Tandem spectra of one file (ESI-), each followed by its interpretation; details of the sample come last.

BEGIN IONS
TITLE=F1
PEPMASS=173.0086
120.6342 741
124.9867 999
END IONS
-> Best ion formula, uncertain: C6H5O6-. This scan alone may not settle the call. Eluted at 17 s. Collision energy 20.
Candidates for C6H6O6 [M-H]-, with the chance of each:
  Dehydroascorbic acid, O=C1OC(C(O)CO)C(=O)C1=O 0.08
  Aconitic acid, O=C(O)C=C(CC(=O)O)C(=O)O 0.03
  something else 0.89

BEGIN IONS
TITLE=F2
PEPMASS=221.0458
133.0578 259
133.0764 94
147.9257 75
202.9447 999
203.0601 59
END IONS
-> Best ion formula, uncertain: C11H9O5-. This scan alone may not settle the call. Much of the strong signal is not assigned to this ion. Eluted at 23 s. Collision energy 20.

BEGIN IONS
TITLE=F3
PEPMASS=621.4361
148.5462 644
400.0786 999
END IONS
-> Best ion formula, uncertain: C36H61O8-. This scan alone may not settle the call. Much of the strong signal is not assigned to this ion. Eluted at 201 s. Collision energy 20.

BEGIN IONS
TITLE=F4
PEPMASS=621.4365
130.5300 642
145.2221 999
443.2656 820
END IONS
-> Best ion formula, uncertain: C36H61O8-. This scan alone may not settle the call. Much of the strong signal is not assigned to this ion. Eluted at 200 s. Collision energy 20.

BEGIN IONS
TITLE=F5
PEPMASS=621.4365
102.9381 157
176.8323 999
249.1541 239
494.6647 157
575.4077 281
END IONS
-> Best ion formula, uncertain: C36H61O8-. This scan alone may not settle the call. Much of the strong signal is not assigned to this ion. Eluted at 200 s. Collision energy 20.

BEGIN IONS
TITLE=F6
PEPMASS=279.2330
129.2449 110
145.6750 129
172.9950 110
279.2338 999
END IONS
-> Composition C18H31O2-; not identified further. This scan alone may not settle the call. Eluted at 160 s. Collision energy 20.

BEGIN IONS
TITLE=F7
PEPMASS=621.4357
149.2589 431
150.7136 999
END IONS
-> Best ion formula, uncertain: C36H61O8-. This scan alone may not settle the call. Much of the strong signal is not assigned to this ion. Eluted at 202 s. Collision energy 20.

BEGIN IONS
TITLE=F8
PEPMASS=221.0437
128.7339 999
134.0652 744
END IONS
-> Best ion formula, uncertain: C11H9O5-. This scan alone may not settle the call. Much of the strong signal is not assigned to this ion. Eluted at 21 s. Collision energy 20.

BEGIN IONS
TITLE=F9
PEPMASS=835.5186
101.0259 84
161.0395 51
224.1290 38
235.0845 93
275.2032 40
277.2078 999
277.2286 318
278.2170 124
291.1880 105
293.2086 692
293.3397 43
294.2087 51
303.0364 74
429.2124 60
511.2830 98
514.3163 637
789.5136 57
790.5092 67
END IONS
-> Best ion formula, uncertain: C46H76O11P-. This scan alone may not settle the call. Eluted at 178 s. Collision energy 20.
Peaks:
  511.2830 C27H44O7P-

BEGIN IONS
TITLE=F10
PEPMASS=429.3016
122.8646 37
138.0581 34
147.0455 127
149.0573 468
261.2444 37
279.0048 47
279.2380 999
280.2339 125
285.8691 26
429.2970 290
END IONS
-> Best ion formula, uncertain: C27H41O4-. This scan alone may not settle the call. Much of the strong signal is not assigned to this ion. Eluted at 174 s. Collision energy 20.

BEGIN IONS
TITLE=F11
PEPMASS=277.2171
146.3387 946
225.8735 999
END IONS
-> Best ion formula, uncertain: C18H29O2-. This scan alone may not settle the call. Much of the strong signal is not assigned to this ion. Eluted at 143 s. Collision energy 20.

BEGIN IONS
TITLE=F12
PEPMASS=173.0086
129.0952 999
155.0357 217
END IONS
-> Best ion formula, uncertain: C6H5O6-. This scan alone may not settle the call. Much of the strong signal is not assigned to this ion. Eluted at 18 s. Collision energy 20.

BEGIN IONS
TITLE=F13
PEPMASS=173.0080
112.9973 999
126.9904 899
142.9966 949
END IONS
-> Best ion formula, uncertain: C6H5O6-. This scan alone may not settle the call. Much of the strong signal is not assigned to this ion. Eluted at 16 s. Collision energy 20.

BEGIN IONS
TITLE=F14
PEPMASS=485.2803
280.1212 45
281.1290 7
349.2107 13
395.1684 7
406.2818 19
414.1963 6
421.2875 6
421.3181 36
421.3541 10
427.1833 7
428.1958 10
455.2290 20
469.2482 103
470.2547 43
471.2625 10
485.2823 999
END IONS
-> [M-H]- of C29H43O4P; best candidate, uncertain: CC(C)(C)c1cc2c(c(C(C)(C)C)c1)OP(=O)(O)Oc1c(cc(C(C)(C)C)cc1C(C)(C)C)C2. This scan alone may not settle the call. Eluted at 108 s. Collision energy 20.
Candidates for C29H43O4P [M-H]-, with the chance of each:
  CC(C)(C)c1cc2c(c(C(C)(C)C)c1)OP(=O)(O)Oc1c(cc(C(C)(C)C)cc1C(C)(C)C)C2 0.58
  something else 0.42
Peaks:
  281.1290 C15H22O3P-
  469.2482 C28H38O4P- (CH4 lost)
  471.2625 C28H40O4P- (CH2 lost)
  485.2823 precursor

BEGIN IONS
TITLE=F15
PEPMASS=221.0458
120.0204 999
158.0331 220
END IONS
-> C11H9O5-; most likely C11H10O5 as [M-H]-. No structure assigned. This scan alone may not settle the call. Eluted at 23 s. Collision energy 20.
Candidates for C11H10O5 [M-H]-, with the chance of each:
  Sphagnum acid, O=C(O)C=C(CC(=O)O)c1ccc(O)cc1 0.09
  Ochratoxin beta, CC1Cc2ccc(C(=O)O)c(O)c2C(=O)O1 0.05
  2-[(4-hydroxyphenyl)methylidene]butanedioic acid, O=C(O)CC(=Cc1ccc(O)cc1)C(=O)O 0.04
  CC1Cc2c(C(=O)O)ccc(O)c2C(=O)O1 0.04
  something else 0.78

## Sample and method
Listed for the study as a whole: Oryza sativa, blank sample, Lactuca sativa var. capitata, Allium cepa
Mass spectrometer: Waters Xevo G2 Q-Tof
Sample metadata: growth med: soil (promix and vermiculite); cultivar: Yanagawarisou; organism: Arctium lappa; tissue: leaf, stem
Study: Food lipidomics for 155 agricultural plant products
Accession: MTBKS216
